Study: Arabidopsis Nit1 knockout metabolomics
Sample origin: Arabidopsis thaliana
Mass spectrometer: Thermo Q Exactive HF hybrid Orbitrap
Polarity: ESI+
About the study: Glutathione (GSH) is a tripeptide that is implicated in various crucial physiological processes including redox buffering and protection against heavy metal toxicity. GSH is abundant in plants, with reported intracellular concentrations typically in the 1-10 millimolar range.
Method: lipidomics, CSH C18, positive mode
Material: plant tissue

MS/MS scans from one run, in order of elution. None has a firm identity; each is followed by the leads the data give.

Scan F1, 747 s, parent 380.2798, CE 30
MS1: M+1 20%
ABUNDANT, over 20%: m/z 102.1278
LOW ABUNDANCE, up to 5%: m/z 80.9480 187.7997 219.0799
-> Tentative composition C22H38NO4+. Estimated probability 0.59.
Annotated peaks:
- 102.1278: C6H16N+

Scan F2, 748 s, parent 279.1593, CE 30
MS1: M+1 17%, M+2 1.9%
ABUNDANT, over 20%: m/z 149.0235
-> Tentatively Dibutyl phthalate, CCCCOC(=O)c1ccccc1C(=O)OCCCC or a related isomer (C16H22O4, [M+H]+). Likely class: Benzene and substituted derivatives. Estimated probability 0.57.
Annotated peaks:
- 149.0235: C8H5O3+
Chance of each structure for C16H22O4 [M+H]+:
- Dibutyl phthalate, CCCCOC(=O)c1ccccc1C(=O)OCCCC (0.44)
- Octyl hydrogen phthalate, CCCCCCCCOC(=O)c1ccccc1C(=O)O (0.05)
- Diisobutyl phthalate, CC(C)COC(=O)c1ccccc1C(=O)OCC(C)C (0.05)
- none of these (0.46)

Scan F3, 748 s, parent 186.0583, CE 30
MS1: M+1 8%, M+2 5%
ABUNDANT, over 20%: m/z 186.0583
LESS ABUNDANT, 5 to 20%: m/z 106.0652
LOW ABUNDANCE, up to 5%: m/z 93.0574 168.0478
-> Tentative composition C8H12NO2S+. This spectrum alone may not be enough to confirm it. Estimated probability 0.72.
Annotated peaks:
- 186.0583: precursor
- 168.0478: C8H10NOS+ (H2O lost)
- 106.0652: C7H8N+ (CH4O2S lost)
- 93.0574: C6H7N+•

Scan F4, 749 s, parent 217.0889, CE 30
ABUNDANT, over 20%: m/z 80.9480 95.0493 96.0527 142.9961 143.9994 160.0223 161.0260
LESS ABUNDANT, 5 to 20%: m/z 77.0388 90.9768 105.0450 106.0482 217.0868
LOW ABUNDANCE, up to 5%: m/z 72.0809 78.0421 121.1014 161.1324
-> Precursor loses C4H8 to 161.0260. Small ions: 95.0493 C6H7O+.

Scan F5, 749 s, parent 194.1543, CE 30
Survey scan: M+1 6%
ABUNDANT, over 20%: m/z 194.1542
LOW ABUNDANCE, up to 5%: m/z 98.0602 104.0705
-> Tentative composition C12H20NO+. Estimated probability 0.78.
Annotated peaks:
- 194.1542: precursor
- 98.0602: C5H8NO+ (C7H12 lost)

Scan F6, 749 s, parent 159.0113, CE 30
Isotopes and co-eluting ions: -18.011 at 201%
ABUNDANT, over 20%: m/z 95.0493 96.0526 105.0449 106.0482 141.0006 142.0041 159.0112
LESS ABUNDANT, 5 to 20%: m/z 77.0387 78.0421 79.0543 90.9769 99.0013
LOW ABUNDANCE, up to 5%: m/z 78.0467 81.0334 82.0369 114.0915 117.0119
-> Benzenesulfonic acid, O=S(=O)(O)c1ccccc1; C6H6O3S, [M+H]+. No standard was run.

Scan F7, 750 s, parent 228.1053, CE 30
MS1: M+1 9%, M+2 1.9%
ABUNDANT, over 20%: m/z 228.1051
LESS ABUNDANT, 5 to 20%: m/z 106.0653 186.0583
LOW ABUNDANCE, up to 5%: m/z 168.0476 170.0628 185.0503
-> Precursor loses C3H6 to 186.0583. Candidate ion formulas, none certain: C11H18NO2S+ (score 0.84, explains 89%). If right, neutral C11H17NO2S, [M+H]+. Under C11H18NO2S+: peaks explained: 186.0583 C8H12NO2S+, 170.0628 C8H12NOS+, 168.0476 C8H10NOS+, 106.0653 C7H8N+.

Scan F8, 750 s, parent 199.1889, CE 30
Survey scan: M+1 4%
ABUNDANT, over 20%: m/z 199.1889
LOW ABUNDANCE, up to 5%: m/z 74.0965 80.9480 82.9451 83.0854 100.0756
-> Small ions: 74.0965 C4H12N+.

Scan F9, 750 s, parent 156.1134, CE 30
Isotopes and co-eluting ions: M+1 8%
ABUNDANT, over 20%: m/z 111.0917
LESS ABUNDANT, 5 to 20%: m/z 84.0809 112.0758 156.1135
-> Likely formula C7H13N3O ([M+H]+, ion C7H14N3O+). Likely class: Carboxylic acids and derivatives. Estimated probability 0.71.
Annotated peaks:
- 156.1135: precursor
- 112.0758: C6H10NO+ (CH4N2 lost)
- 111.0917: C6H11N2+ (CH3NO lost)
- 84.0809: C5H10N+ (C2H4N2O lost)

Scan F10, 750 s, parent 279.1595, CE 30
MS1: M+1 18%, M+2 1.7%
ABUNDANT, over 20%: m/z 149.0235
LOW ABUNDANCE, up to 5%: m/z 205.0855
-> Tentatively Dibutyl phthalate, CCCCOC(=O)c1ccccc1C(=O)OCCCC or a related isomer (C16H22O4, [M+H]+). Likely class: Benzene and substituted derivatives. Estimated probability 0.57.
Annotated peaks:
- 149.0235: C8H5O3+
Chance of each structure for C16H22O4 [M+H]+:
- Dibutyl phthalate, CCCCOC(=O)c1ccccc1C(=O)OCCCC (0.44)
- Diisobutyl phthalate, CC(C)COC(=O)c1ccccc1C(=O)OCC(C)C (0.06)
- Octyl hydrogen phthalate, CCCCCCCCOC(=O)c1ccccc1C(=O)O (0.05)
- none of these (0.45)

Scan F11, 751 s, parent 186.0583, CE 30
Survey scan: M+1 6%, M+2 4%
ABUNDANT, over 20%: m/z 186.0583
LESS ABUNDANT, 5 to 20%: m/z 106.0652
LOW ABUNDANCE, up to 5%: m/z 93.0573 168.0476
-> Tentative composition C8H12NO2S+. This spectrum alone may not be enough to confirm it. Estimated probability 0.77.
Annotated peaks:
- 186.0583: precursor
- 168.0476: C8H10NOS+ (H2O lost)
- 106.0652: C7H8N+ (CH4O2S lost)
- 93.0573: C6H7N+•

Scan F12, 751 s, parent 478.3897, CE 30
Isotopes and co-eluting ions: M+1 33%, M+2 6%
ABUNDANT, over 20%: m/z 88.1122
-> Tentative composition C29H52NO4+. Likely class: Steroids and steroid derivatives. This scan alone may not settle the call. Estimated probability 0.90.
Annotated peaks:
- 88.1122: C5H14N+

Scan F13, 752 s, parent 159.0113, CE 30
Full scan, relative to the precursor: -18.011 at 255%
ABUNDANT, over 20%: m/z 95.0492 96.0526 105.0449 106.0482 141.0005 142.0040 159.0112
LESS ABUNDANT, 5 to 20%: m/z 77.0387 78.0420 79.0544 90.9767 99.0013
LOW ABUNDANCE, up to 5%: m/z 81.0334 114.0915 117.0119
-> Benzenesulfonic acid, O=S(=O)(O)c1ccccc1; C6H6O3S, [M+H]+. No standard was run.

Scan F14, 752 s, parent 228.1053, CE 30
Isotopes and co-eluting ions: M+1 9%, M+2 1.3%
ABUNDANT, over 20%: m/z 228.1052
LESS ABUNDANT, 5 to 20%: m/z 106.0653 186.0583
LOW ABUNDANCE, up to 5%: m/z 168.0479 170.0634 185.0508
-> Precursor loses C3H6 to 186.0583. Candidate ion formulas, none certain: C11H18NO2S+ (score 0.82, explains 100%). If right, neutral C11H17NO2S, [M+H]+. Under C11H18NO2S+: fragment formulas: 186.0583 C8H12NO2S+, 170.0634 C8H12NOS+, 168.0479 C8H10NOS+, 106.0653 C7H8N+.

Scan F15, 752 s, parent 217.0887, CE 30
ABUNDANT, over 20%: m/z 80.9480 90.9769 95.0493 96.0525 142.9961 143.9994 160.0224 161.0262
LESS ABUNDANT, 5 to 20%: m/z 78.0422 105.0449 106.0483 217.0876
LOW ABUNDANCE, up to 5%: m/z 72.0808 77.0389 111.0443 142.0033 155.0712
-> Precursor loses C4H8 to 161.0262. Small ions: 95.0493 C6H7O+.

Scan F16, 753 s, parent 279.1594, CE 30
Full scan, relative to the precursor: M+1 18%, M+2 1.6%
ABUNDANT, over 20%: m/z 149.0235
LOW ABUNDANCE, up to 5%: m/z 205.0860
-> Tentatively Dibutyl phthalate, CCCCOC(=O)c1ccccc1C(=O)OCCCC or a related isomer (C16H22O4, [M+H]+). Likely class: Benzene and substituted derivatives. Estimated probability 0.57.
Annotated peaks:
- 149.0235: C8H5O3+
Chance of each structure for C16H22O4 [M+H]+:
- Dibutyl phthalate, CCCCOC(=O)c1ccccc1C(=O)OCCCC (0.44)
- Diisobutyl phthalate, CC(C)COC(=O)c1ccccc1C(=O)OCC(C)C (0.06)
- Octyl hydrogen phthalate, CCCCCCCCOC(=O)c1ccccc1C(=O)O (0.05)
- none of these (0.45)
